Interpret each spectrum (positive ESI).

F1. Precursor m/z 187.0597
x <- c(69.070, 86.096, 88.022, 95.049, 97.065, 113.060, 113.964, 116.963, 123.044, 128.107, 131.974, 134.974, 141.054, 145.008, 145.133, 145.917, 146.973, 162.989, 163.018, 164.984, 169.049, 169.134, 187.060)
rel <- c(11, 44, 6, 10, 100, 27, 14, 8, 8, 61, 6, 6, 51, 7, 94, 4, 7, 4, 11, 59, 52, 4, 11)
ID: Precursor loses H2O to 169.049, CH2O2 to 141.054, C2H2O3 to 113.060. Fragments with one fitting formula: 169.049 C8H9O4+, 141.054 C7H9O3+, 123.044 C7H7O2+, 113.060 C6H9O2+, 97.065 C6H9O+, 95.049 C6H7O+, 69.070 C5H9+. tR 2.5 min.

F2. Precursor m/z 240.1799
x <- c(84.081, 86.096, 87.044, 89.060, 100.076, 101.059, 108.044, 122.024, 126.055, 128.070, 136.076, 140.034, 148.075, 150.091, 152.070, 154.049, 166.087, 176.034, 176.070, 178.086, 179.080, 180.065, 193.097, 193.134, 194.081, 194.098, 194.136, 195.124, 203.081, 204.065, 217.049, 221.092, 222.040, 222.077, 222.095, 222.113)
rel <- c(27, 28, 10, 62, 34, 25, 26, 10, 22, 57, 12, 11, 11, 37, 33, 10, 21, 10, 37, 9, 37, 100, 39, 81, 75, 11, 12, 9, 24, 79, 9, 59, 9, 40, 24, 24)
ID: The ion is C10H26NO5+. This scan alone may not settle the call. Much of the strong signal is not assigned to this ion. tR 2.5 min.

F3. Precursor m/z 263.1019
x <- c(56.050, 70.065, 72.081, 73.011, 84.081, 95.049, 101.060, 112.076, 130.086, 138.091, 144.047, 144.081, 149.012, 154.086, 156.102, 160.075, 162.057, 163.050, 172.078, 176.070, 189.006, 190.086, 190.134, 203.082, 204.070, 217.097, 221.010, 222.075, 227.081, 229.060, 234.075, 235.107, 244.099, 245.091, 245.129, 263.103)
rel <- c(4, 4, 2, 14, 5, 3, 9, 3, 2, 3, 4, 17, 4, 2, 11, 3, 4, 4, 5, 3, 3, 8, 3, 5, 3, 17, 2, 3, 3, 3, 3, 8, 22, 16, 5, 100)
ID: Best ion formula, uncertain: C13H15N2O4+. tR 2.5 min.
Peak formulas, by exact mass: 56.050: C3H6N+ | 70.065: C4H8N+ | 72.081: C4H10N+ | 84.081: C5H10N+ | 95.049: C6H7O+ | 101.060: C5H9O2+ | 112.076: C6H10NO+ | 138.091: C8H12NO+ | 144.081: C10H10N+ | 154.086: C8H12NO2+ | 160.075: C10H10NO+ | 163.050: C8H7N2O2+ | 176.070: C10H10NO2+ loss of C3H5NO2 | 190.086: C11H12NO2+ loss of C2H3NO2 | 203.082: C11H11N2O2+ loss of C2H4O2 | 217.097: C12H13N2O2+ loss of CH2O2 | 222.075: C11H12NO4+ loss of C2H3N | 227.081: C13H11N2O2+ loss of 2 H2O | 229.060: C12H9N2O3+ loss of CH6O | 245.091: C13H13N2O3+ loss of H2O | 263.103: C13H15N2O4+ (precursor)

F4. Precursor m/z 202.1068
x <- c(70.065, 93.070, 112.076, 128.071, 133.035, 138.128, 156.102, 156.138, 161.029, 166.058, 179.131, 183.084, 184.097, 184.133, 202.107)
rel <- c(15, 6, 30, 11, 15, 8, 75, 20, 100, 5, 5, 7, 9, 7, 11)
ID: Ion C9H16NO4+, likely [M+H]+ of C9H15NO4; structure open. tR 2.6 min.

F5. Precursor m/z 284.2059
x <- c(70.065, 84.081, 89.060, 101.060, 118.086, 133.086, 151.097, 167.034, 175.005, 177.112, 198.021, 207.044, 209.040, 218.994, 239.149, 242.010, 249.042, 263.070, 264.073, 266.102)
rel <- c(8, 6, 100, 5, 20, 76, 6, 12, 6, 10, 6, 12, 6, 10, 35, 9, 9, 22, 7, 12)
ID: Ion C12H30NO6+, likely [M+NH4]+ of C12H26O6; structure open. Likely class: Organooxygen compounds. This scan alone may not settle the call. tR 2.6 min.
Candidates for C12H26O6 [M+NH4]+, with the chance of each: 3,6,9,12,15-Pentaoxaheptadecan-1-ol, CCOCCOCCOCCOCCOCCO 0.49 | other 0.51
Peak formulas, by exact mass: 89.060: C4H9O2+ | 101.060: C5H9O2+ | 133.086: C6H13O3+ | 151.097: C6H15O4+ | 239.149: C10H23O6+ loss of C2H7N

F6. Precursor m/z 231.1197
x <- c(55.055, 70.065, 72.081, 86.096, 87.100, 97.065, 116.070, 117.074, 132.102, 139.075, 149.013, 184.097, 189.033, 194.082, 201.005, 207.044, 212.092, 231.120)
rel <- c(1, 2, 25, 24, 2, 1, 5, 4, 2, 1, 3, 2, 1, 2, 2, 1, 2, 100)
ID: Fragments with one fitting formula: 86.096 C5H12N+, 72.081 C4H10N+, 55.055 C4H7+. tR 2.6 min.

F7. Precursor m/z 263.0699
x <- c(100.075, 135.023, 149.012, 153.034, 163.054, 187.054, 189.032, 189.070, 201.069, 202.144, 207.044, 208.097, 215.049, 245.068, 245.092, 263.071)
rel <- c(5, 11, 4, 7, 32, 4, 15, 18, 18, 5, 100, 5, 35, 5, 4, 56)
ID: Precursor loses C2H2O3 to 189.070. Candidate ion formulas, none certain: C17H11O3+ (59% of fragment height). tR 2.6 min.

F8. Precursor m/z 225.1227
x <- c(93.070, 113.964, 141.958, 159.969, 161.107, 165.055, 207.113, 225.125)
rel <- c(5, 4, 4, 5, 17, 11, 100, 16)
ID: Ion C11H17N2O3+, likely [M+H]+ of C11H16N2O3; structure open. tR 2.6 min.
Peak formulas, by exact mass: 93.070: C7H9+ | 161.107: C10H13N2+ loss of CH2O2 + H2O | 165.055: C9H9O3+ loss of C2H8N2 | 207.113: C11H15N2O2+ loss of H2O | 225.125: C11H17N2O3+ (precursor)

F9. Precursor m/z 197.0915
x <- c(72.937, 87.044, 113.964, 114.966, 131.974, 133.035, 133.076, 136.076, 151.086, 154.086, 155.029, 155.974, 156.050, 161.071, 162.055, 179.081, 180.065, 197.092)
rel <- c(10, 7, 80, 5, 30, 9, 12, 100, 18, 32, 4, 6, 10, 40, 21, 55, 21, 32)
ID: Best ion formula, uncertain: C9H13N2O3+. Possibly formed in the source. tR 2.6 min.
Peak formulas, by exact mass: 87.044: C4H7O2+ | 133.076: C8H9N2+ loss of CH2O2 + H2O | 136.076: C8H10NO+ loss of CH3NO2 | 151.086: C8H11N2O+ loss of CH2O2 | 154.086: C8H12NO2+ loss of HNCO | 161.071: C9H9N2O+ loss of 2 H2O | 162.055: C9H8NO2+ loss of H2O + NH3 | 179.081: C9H11N2O2+ loss of H2O | 180.065: C9H10NO3+ loss of NH3 | 197.092: C9H13N2O3+ (precursor)

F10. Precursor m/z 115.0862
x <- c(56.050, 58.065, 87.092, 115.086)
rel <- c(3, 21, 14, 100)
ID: [M+H]+ of C5H10N2O; best candidate, uncertain: 1,3-Dimethyl-2-imidazolidinone, CN1CCN(C)C1=O. tR 2.6 min.
Candidates for C5H10N2O [M+H]+, with the chance of each: 1,3-Dimethyl-2-imidazolidinone, CN1CCN(C)C1=O 0.68 | 1-methylpiperazin-2-one, CN1CCNCC1=O 0.07 | other 0.25
Peak formulas, by exact mass: 56.050: C3H6N+ loss of C2H5NO | 58.065: C3H8N+ loss of C2H3NO | 87.092: C4H11N2+ loss of CO | 115.086: C5H11N2O+ (precursor)

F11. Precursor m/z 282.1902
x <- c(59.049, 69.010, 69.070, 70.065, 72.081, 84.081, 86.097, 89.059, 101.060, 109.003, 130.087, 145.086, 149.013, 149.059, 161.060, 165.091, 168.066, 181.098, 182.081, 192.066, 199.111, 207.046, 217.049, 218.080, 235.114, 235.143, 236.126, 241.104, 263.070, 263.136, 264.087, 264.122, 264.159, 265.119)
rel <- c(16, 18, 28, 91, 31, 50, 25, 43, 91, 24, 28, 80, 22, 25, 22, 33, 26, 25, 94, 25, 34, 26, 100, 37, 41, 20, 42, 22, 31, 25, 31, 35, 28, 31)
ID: The ion is C12H28NO6+. This scan alone may not settle the call. tR 2.6 min.

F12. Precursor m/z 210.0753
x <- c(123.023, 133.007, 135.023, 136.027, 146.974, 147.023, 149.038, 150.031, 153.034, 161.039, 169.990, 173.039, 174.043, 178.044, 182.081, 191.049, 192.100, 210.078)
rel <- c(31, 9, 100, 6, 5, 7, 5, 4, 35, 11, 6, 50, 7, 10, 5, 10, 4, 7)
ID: Reads as calcium adduct ion (CaC5H15N4ONa+). tR 2.7 min.

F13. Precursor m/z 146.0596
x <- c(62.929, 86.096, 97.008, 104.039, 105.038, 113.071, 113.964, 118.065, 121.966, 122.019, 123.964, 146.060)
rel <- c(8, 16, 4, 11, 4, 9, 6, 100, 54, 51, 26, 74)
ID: The ion is C9H8NO+. This scan alone may not settle the call. tR 2.7 min.

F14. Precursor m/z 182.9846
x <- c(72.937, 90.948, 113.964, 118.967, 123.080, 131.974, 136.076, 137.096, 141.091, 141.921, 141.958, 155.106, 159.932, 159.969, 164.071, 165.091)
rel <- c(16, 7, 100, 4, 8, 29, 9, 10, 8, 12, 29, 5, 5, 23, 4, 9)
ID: Reads as iron adduct ion (FeC5H7N2O2+). This scan alone may not settle the call. tR 2.7 min.

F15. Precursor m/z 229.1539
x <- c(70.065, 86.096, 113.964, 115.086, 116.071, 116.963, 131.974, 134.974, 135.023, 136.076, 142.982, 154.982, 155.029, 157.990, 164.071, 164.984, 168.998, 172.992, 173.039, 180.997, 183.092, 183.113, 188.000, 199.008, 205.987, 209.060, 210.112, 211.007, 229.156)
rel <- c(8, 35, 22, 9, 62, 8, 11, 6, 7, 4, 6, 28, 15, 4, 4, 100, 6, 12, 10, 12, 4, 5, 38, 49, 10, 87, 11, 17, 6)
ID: Ion C11H21N2O3+, likely [M+H]+ of C11H20N2O3; structure open. Much of the strong signal is not assigned to this ion. tR 2.7 min.

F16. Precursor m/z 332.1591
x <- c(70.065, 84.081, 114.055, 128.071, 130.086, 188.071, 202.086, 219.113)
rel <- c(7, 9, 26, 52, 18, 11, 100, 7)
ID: Ion C17H22N3O4+, likely [M+H]+ of C17H21N3O4; structure open. tR 2.7 min.
Peak formulas, by exact mass: 70.065: C4H8N+ | 84.081: C5H10N+ | 114.055: C5H8NO2+ | 128.071: C6H10NO2+ | 130.086: C6H12NO2+ | 188.071: C11H10NO2+ | 202.086: C12H12NO2+ | 219.113: C12H15N2O2+

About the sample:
Organism: Equus quagga boehmi
Instrument: Q Exactive
Material: feces
Method: LC-MS/MS, Q Exactive, DDA
Extract: 50% methanol
Study: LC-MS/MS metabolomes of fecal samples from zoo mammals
